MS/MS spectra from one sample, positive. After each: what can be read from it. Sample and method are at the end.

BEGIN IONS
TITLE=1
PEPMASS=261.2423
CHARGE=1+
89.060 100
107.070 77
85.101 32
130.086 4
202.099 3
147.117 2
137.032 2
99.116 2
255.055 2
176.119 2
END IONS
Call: [M+H]+ of C15H32O3; probably 2-(2-undecoxyethoxy)ethanol, CCCCCCCCCCCOCCOCCO or a near isomer. Likely class: Organooxygen compounds. (p = 0.72). RT = 10.7 min.
Candidates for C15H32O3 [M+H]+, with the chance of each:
2-(2-undecoxyethoxy)ethanol, CCCCCCCCCCCOCCOCCO 72%
something else 28%
Peak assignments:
m/z 85.101 C6H13+
m/z 107.070 C4H11O3+

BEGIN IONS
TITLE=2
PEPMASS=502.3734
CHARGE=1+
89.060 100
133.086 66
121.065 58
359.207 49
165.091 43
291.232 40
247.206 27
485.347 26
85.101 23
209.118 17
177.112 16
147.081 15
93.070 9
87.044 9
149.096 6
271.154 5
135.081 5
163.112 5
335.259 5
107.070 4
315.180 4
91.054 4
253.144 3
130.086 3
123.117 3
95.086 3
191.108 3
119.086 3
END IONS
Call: Tentatively CCCCCCCCCc1ccc(OCCOCCOCCOCCOCCOCCO)cc1 or a related isomer (C27H48O7, [M+NH4]+). Likely class: Benzene and substituted derivatives. (p = 0.51). RT = 10.7 min.
Candidates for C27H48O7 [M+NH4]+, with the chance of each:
CCCCCCC(C)(C)c1ccc(OCCOCCOCCOCCOCCOCCO)cc1 21%
CCCCCCCCCc1ccc(OCCOCCOCCOCCOCCOCCO)cc1 14%
something else 65%
Peak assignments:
m/z 85.101 C6H13+
m/z 87.044 C4H7O2+
m/z 93.070 C7H9+
m/z 107.070 C4H11O3+
m/z 121.065 C8H9O+
m/z 135.081 C9H11O+
m/z 147.081 C10H11O+
m/z 149.096 C10H13O+
m/z 163.112 C11H15O+
m/z 165.091 C10H13O2+
m/z 209.118 C12H17O3+
m/z 247.206 C17H27O+
m/z 271.154 C14H23O5+
m/z 359.207 C18H31O7+
m/z 485.347 C27H49O7+

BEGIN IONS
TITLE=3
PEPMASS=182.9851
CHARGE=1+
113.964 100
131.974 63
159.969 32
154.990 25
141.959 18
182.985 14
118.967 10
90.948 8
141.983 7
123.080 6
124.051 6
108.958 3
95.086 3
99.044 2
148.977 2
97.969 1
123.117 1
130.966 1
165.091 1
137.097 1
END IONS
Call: Reads as inorganic or metal-containing ion. (p = 0.80). RT = 10.8 min

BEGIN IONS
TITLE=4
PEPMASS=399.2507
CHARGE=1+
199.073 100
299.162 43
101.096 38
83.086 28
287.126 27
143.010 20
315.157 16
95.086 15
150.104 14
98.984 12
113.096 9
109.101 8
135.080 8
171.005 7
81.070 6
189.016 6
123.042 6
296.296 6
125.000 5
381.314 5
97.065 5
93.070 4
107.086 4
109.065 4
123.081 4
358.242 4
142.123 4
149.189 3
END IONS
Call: [M+H]+ of C18H39O7P, probably Tri(butoxyethyl)phosphate, CCCCOCCOP(=O)(OCCOCCCC)OCCOCCCC. Likely class: Organic phosphoric acids and derivatives. (p = 0.90). RT = 10.9 min.
Candidates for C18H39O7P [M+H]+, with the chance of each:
Tri(butoxyethyl)phosphate, CCCCOCCOP(=O)(OCCOCCCC)OCCOCCCC 90%
something else 10%
Peak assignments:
m/z 81.070 C6H9+
m/z 83.086 C6H11+
m/z 93.070 C7H9+
m/z 95.086 C7H11+
m/z 97.065 C6H9O+
m/z 98.984 H4O4P+
m/z 101.096 C6H13O+
m/z 107.086 C8H11+
m/z 109.065 C7H9O+
m/z 109.101 C8H13+
m/z 113.096 C7H13O+
m/z 125.000 C2H6O4P+
m/z 135.080 C9H11O+
m/z 143.010 C2H8O5P+
m/z 150.104 C10H14O+•
m/z 171.005 C3H8O6P+
m/z 189.016 C3H10O7P+
m/z 199.073 C6H16O5P+
m/z 287.126 C10H24O7P+
m/z 299.162 C12H28O6P+
m/z 315.157 C12H28O7P+

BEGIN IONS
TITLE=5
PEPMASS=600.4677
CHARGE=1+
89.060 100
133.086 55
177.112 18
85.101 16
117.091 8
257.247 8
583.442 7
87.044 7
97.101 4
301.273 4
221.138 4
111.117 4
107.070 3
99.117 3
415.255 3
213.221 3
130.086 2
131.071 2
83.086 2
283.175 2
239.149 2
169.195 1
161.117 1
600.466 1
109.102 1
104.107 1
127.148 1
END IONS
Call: Tentatively CCCCCCCCCCOCC(C)OCC(C)OCCOCCOCCOCCOCCOCCOCCO or a related isomer (C30H62O10, [M+NH4]+). Likely class: Organooxygen compounds. (p = 0.50). RT = 10.9 min.
Candidates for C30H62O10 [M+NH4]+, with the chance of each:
CCCCCCCCCCOCC(C)OCC(C)OCCOCCOCCOCCOCCOCCOCCO 50%
Polidocanol, CCCCCCCCCCCCOCCOCCOCCOCCOCCOCCOCCOCCOCCO 3%
something else 47%
Peak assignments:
m/z 85.101 C6H13+
m/z 87.044 C4H7O2+
m/z 89.060 C4H9O2+
m/z 97.101 C7H13+
m/z 117.091 C6H13O2+
m/z 133.086 C6H13O3+
m/z 177.112 C8H17O4+
m/z 257.247 C16H33O2+
m/z 301.273 C18H37O3+
m/z 583.442 C30H63O10+
m/z 600.466 precursor

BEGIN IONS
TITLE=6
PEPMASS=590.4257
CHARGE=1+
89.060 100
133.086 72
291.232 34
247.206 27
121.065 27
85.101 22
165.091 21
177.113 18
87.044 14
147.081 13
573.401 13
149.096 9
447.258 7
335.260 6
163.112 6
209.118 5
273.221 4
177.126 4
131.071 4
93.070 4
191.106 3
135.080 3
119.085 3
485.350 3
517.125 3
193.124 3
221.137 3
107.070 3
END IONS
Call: Tentatively CCCCCCCCCc1ccc(OCCOCCOCCOCCOCCOCCOCCOCCO)cc1 or a related isomer (C31H56O9, [M+NH4]+). Likely class: Phenol ethers. (p = 0.52). RT = 10.7 min.
Candidates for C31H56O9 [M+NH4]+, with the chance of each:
CCCCCCCCCc1ccc(OCCOCCOCCOCCOCCOCCOCCOCCO)cc1 30%
CCCCCCC(C)(C)c1ccc(OCCOCCOCCOCCOCCOCCOCCOCCO)cc1 20%
something else 50%
Peak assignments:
m/z 85.101 C6H13+
m/z 87.044 C4H7O2+
m/z 121.065 C8H9O+
m/z 147.081 C10H11O+
m/z 149.096 C10H13O+
m/z 163.112 C11H15O+
m/z 165.091 C10H13O2+
m/z 209.118 C12H17O3+
m/z 247.206 C17H27O+
m/z 273.221 C19H29O+
m/z 291.232 C19H31O2+
m/z 447.258 C22H39O9+
m/z 573.401 C31H57O9+

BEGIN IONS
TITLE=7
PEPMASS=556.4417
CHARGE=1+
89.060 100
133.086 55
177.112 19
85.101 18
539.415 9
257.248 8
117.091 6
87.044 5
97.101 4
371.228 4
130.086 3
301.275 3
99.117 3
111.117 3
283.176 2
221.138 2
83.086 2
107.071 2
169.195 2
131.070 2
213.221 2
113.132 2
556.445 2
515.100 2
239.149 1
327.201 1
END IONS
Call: Tentatively Octaethylene glycol monododecyl ether, CCCCCCCCCCCCOCCOCCOCCOCCOCCOCCOCCOCCO or a related isomer (C28H58O9, [M+NH4]+). (p = 0.58). RT = 10.9 min.
Candidates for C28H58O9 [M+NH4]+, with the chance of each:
Octaethylene glycol monododecyl ether, CCCCCCCCCCCCOCCOCCOCCOCCOCCOCCOCCOCCO 58%
something else 42%
Peak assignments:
m/z 85.101 C6H13+
m/z 87.044 C4H7O2+
m/z 89.060 C4H9O2+
m/z 97.101 C7H13+
m/z 117.091 C6H13O2+
m/z 133.086 C6H13O3+
m/z 177.112 C8H17O4+
m/z 257.248 C16H33O2+
m/z 371.228 C16H35O9+
m/z 539.415 C28H59O9+
m/z 556.445 precursor

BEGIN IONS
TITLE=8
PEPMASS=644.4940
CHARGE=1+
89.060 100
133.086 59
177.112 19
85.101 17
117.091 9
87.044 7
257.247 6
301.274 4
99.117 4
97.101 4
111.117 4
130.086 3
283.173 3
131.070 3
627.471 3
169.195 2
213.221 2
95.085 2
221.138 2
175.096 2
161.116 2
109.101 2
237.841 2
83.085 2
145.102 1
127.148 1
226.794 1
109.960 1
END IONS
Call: Tentatively CCCCCCCCCCCCOCCOCCOCCOCCOCCOCCOCCOCCOCCOCCO or a related isomer (C32H66O11, [M+NH4]+). Likely class: Organooxygen compounds. (p = 0.67). RT = 10.8 min.
Candidates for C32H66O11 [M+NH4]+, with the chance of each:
CCCCCCCCCCCCOCCOCCOCCOCCOCCOCCOCCOCCOCCOCCO 67%
CC(C)CC(C)CC(CC(C)C)OCCOCCOCCOCCOCCOCCOCCOCCOCCOCCO 3%
something else 30%
Peak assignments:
m/z 85.101 C6H13+
m/z 87.044 C4H7O2+
m/z 89.060 C4H9O2+
m/z 117.091 C6H13O2+
m/z 133.086 C6H13O3+
m/z 177.112 C8H17O4+
m/z 257.247 C16H33O2+

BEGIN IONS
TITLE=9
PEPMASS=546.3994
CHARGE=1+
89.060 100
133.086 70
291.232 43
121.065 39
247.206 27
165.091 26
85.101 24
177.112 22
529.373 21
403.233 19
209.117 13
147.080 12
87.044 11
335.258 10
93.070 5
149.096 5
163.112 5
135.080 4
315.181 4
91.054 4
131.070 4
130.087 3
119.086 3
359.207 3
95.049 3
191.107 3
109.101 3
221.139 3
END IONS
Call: Tentatively CCCCCCCCCc1ccc(OCCOCCOCCOCCOCCOCCOCCO)cc1 or a related isomer (C29H52O8, [M+NH4]+). Likely class: Benzene and substituted derivatives. (p = 0.52). RT = 10.7 min.
Candidates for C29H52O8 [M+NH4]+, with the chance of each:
CCCCCCCCCc1ccc(OCCOCCOCCOCCOCCOCCOCCO)cc1 22%
CCCCCCC(C)(C)c1ccc(OCCOCCOCCOCCOCCOCCOCCO)cc1 18%
something else 60%
Peak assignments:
m/z 85.101 C6H13+
m/z 87.044 C4H7O2+
m/z 93.070 C7H9+
m/z 121.065 C8H9O+
m/z 147.080 C10H11O+
m/z 149.096 C10H13O+
m/z 163.112 C11H15O+
m/z 165.091 C10H13O2+
m/z 209.117 C12H17O3+
m/z 247.206 C17H27O+
m/z 291.232 C19H31O2+
m/z 403.233 C20H35O8+
m/z 529.373 C29H53O8+

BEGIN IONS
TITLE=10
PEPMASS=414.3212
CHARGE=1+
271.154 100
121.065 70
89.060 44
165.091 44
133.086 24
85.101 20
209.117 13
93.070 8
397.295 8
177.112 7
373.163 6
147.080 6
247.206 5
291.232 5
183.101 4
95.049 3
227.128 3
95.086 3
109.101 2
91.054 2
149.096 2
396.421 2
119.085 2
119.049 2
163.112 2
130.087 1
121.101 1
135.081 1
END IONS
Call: Ion C23H44NO5+, likely [M+NH4]+ of C23H40O5; structure open. (p = 1.00). RT = 10.7 min.
Candidates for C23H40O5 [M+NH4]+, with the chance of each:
CCCCCCC(C)(C)c1ccc(OCCOCCOCCOCCO)cc1 30%
something else 70%
Peak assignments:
m/z 85.101 C6H13+
m/z 93.070 C7H9+
m/z 121.065 C8H9O+
m/z 147.080 C10H11O+
m/z 165.091 C10H13O2+
m/z 183.101 C10H15O3+
m/z 209.117 C12H17O3+
m/z 271.154 C14H23O5+
m/z 397.295 C23H41O5+

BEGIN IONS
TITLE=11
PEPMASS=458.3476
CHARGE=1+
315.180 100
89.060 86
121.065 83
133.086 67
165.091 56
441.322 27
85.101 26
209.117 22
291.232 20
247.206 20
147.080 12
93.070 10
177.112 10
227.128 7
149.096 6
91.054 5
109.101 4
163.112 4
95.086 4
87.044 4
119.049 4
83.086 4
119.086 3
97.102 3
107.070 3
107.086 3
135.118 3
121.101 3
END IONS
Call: Tentatively CCCCCCCCCc1ccc(OCCOCCOCCOCCOCCO)cc1 or a related isomer (C25H44O6, [M+NH4]+). Likely class: Benzene and substituted derivatives. (p = 0.51). RT = 10.7 min.
Candidates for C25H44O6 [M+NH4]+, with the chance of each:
CCCCCCC(C)(C)c1ccc(OCCOCCOCCOCCOCCO)cc1 28%
CCCCCCCCCc1ccc(OCCOCCOCCOCCOCCO)cc1 14%
something else 58%
Peak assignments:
m/z 85.101 C6H13+
m/z 91.054 C7H7+
m/z 93.070 C7H9+
m/z 95.086 C7H11+
m/z 109.101 C8H13+
m/z 121.065 C8H9O+
m/z 147.080 C10H11O+
m/z 149.096 C10H13O+
m/z 163.112 C11H15O+
m/z 165.091 C10H13O2+
m/z 209.117 C12H17O3+
m/z 227.128 C12H19O4+
m/z 247.206 C17H27O+
m/z 315.180 C16H27O6+
m/z 441.322 C25H45O6+

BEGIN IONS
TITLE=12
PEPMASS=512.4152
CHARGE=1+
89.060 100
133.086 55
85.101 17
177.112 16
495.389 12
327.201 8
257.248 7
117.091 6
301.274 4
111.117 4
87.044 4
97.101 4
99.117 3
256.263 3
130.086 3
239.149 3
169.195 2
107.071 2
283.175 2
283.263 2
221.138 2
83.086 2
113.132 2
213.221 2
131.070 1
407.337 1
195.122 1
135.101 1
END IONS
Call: [M+NH4]+ of C26H54O8; probably Dodecylheptaglycol, CCCCCCCCCCCCOCCOCCOCCOCCOCCOCCOCCO or a near isomer. Likely class: Organooxygen compounds. (p = 0.70). RT = 10.9 min.
Candidates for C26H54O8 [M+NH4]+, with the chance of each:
Dodecylheptaglycol, CCCCCCCCCCCCOCCOCCOCCOCCOCCOCCOCCO 70%
something else 30%
Peak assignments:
m/z 85.101 C6H13+
m/z 89.060 C4H9O2+
m/z 111.117 C8H15+
m/z 117.091 C6H13O2+
m/z 133.086 C6H13O3+
m/z 177.112 C8H17O4+
m/z 257.248 C16H33O2+
m/z 327.201 C14H31O8+
m/z 495.389 C26H55O8+

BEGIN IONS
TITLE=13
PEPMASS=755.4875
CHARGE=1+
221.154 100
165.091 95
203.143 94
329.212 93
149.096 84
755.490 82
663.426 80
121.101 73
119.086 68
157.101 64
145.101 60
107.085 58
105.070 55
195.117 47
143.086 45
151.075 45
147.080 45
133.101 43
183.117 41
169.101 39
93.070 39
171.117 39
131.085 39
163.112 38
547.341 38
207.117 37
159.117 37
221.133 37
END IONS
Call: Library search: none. Ranked ion formulas (unconfirmed): C48H67O7+ (score 0.65, explains 100%). Top candidate: [M+H]+ of C48H66O7. Assuming C48H67O7+: fragments: 663.426 C41H59O7+, 547.341 C35H47O5+, 329.212 C21H29O3+, 221.154 C14H21O2+, 221.133 C17H17+, 207.117 C16H15+, 203.143 C14H19O+, 195.117 C15H15+, 183.117 C14H15+, 171.117 C13H15+, 169.101 C13H13+, 165.091 C10H13O2+, 163.112 C11H15O+, 159.117 C12H15+, 157.101 C12H13+, 151.075 C9H11O2+, 149.096 C10H13O+, 147.080 C10H11O+, 145.101 C11H13+, 143.086 C11H11+, 133.101 C10H13+, 131.085 C10H11+, 121.101 C9H13+, 119.086 C9H11+, 107.085 C8H11+, 105.070 C8H9+, 93.070 C7H9+. RT = 10.7 min

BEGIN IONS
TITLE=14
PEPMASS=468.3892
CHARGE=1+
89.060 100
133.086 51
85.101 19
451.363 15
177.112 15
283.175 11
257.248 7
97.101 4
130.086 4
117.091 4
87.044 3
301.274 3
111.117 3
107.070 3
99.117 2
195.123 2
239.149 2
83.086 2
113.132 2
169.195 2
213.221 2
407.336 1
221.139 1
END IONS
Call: Ion C24H54NO7+, likely [M+NH4]+ of C24H50O7; structure open. Likely class: Organooxygen compounds. (p = 0.82). RT = 10.9 min.
Candidates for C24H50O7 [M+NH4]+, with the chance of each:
Hexaethylene glycol monododecyl ether, CCCCCCCCCCCCOCCOCCOCCOCCOCCOCCO 38%
CCCCCCCCCCC(C)OCCOCCOCCOCCOCCOCCO (in silico) 5%
something else 57%
Peak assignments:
m/z 85.101 C6H13+
m/z 97.101 C7H13+
m/z 257.248 C16H33O2+
m/z 283.175 C12H27O7+
m/z 451.363 C24H51O7+

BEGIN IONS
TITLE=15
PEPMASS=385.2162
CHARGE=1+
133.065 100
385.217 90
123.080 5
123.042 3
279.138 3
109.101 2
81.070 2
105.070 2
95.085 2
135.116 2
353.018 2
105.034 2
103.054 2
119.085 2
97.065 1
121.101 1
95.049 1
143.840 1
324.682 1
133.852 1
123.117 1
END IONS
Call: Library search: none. Ranked ion formulas (unconfirmed): C27H29O2+ (score 0.69, explains 79%). Assuming C27H29O2+: peaks explained: 133.065 C9H9O+, 123.080 C8H11O+. RT = 10.8 min

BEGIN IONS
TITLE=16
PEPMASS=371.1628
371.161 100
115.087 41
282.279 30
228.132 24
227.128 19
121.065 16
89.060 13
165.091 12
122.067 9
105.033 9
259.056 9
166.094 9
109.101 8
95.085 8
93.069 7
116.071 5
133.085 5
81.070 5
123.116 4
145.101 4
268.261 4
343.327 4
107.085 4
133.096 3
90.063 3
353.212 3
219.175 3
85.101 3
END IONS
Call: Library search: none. No formula scored well. Fragments with one fitting formula: 145.101 C11H13+, 123.116 C9H15+, 121.065 C8H9O+, 116.071 C5H10NO2+, 115.087 C5H11N2O+, 109.101 C8H13+, 95.085 C7H11+, 93.069 C7H9+, 89.060 C4H9O2+, 85.101 C6H13+, 81.070 C6H9+. Commonly read as 89.060 (polyethylene glycol unit), though other structures fit. RT = 10.8 min

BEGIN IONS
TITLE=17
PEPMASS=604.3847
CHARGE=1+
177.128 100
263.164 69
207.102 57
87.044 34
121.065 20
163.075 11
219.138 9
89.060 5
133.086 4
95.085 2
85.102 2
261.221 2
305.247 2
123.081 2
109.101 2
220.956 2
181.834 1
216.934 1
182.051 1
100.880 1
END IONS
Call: [M+NH4]+ of C34H50O8, probably Cc1cc(CCC(=O)OCCOCCOCCOC(=O)CCc2cc(C)c(O)c(C(C)(C)C)c2)cc(C(C)(C)C)c1O. Likely class: Benzene and substituted derivatives. (p = 0.84). RT = 10.8 min.
Candidates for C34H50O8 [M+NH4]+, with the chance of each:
Cc1cc(CCC(=O)OCCOCCOCCOC(=O)CCc2cc(C)c(O)c(C(C)(C)C)c2)cc(C(C)(C)C)c1O 84%
something else 16%
Peak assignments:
m/z 87.044 C4H7O2+
m/z 121.065 C8H9O+
m/z 163.075 C10H11O2+
m/z 177.128 C12H17O+
m/z 207.102 C12H15O3+
m/z 219.138 C14H19O2+
m/z 263.164 C16H23O3+

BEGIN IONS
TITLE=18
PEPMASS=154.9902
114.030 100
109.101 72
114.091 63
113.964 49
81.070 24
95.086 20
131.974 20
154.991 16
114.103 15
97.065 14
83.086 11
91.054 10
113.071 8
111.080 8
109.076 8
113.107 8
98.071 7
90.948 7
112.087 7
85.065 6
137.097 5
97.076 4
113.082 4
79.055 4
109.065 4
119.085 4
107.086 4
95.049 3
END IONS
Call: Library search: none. No formula scored well. RT = 10.8 min

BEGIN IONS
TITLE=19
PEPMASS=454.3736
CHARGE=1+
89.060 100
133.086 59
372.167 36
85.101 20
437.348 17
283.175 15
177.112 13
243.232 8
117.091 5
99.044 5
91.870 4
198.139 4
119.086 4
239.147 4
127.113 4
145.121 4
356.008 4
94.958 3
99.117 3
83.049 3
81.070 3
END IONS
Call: Tentatively CCCCCCCCCCCOCCOCCOCCOCCOCCOCCO or a related isomer (C23H48O7, [M+NH4]+). (p = 0.64). RT = 10.7 min.
Candidates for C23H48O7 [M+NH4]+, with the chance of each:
CCCCCCCCCCCOCCOCCOCCOCCOCCOCCO 64%
something else 36%
Peak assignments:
m/z 85.101 C6H13+
m/z 89.060 C4H9O2+
m/z 99.044 C5H7O2+
m/z 117.091 C6H13O2+
m/z 119.086 C9H11+
m/z 133.086 C6H13O3+
m/z 177.112 C8H17O4+
m/z 243.232 C15H31O2+
m/z 283.175 C12H27O7+
m/z 437.348 C23H49O7+

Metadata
Source given for the study: environmental samples
Acquired on: Q Exactive
Method: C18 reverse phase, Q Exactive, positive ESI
Extract: solid phase extraction (PPL), methanol
Material: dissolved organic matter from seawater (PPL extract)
Data set: Lab ETNP 2017 and 2018
Keywords: DOM, marine metabolomes
Accession: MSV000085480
